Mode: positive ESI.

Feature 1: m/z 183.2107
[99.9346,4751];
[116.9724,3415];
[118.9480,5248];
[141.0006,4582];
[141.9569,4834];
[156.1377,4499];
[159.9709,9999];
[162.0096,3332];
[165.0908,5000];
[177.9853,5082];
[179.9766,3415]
Ion formula probably C13H27+. Some main peaks are unassigned, so the spectrum may be mixed. RT = 7.1 min

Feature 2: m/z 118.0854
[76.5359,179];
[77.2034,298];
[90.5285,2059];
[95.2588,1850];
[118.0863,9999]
Ion formula probably C5H12NO2+. A better scan would help confirm this. RT = 5.6 min

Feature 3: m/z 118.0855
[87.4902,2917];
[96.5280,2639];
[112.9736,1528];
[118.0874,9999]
Ion formula probably C5H12NO2+. A better scan would help confirm this. RT = 7.3 min

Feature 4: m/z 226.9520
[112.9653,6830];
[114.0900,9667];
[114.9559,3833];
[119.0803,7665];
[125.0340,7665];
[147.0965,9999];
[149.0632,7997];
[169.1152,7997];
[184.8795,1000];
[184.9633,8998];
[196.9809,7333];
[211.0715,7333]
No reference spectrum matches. No confident formula. RT = 6.6 min

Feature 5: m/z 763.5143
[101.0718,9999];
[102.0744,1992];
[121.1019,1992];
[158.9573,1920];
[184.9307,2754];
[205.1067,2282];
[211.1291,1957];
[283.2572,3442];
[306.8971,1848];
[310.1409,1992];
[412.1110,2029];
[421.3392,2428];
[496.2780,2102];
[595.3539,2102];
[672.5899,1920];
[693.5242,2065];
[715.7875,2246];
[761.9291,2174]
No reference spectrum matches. No confident formula. RT = 9.1 min

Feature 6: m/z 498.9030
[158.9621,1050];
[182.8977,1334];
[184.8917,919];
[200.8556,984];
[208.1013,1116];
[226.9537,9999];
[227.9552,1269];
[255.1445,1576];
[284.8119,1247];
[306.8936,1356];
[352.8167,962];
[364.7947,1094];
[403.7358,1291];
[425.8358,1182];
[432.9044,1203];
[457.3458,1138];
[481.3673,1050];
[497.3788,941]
Ion formula probably C19H17Br2O2S2+. RT = 9.9 min

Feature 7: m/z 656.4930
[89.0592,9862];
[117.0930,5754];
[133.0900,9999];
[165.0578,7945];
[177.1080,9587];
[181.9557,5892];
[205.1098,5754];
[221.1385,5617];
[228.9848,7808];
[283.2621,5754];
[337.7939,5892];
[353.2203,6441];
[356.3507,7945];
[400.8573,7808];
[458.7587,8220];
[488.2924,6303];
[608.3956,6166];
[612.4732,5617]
Ion formula probably C33H70NO11+. This spectrum alone may not be enough to confirm it. RT = 7.9 min

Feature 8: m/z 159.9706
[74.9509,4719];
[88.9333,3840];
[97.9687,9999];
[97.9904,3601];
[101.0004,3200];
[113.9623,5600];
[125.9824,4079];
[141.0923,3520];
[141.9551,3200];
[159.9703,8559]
Ion formula probably C4H2NO4S+. A better scan would help confirm this. RT = 0.9 min

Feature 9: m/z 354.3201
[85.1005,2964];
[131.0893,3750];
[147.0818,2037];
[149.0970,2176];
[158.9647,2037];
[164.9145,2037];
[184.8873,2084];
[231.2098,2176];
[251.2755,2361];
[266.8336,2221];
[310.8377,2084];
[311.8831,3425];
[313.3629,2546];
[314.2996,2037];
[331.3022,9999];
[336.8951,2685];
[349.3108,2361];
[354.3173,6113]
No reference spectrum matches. No confident formula. RT = 8.4 min

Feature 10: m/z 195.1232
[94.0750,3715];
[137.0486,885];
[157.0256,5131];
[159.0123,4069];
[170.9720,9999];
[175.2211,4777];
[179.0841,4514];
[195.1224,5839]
Ion formula probably C8H19O5+. Possibly formed in the source. Some main peaks are unassigned, so the spectrum may be mixed. RT = 3.2 min

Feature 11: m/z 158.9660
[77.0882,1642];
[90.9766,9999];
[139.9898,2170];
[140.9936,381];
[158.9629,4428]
Likely inorganic or metal-containing ion. RT = 9.7 min

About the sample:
Organism listed for the study: Homo sapiens
Acquired on: maXis
Preparation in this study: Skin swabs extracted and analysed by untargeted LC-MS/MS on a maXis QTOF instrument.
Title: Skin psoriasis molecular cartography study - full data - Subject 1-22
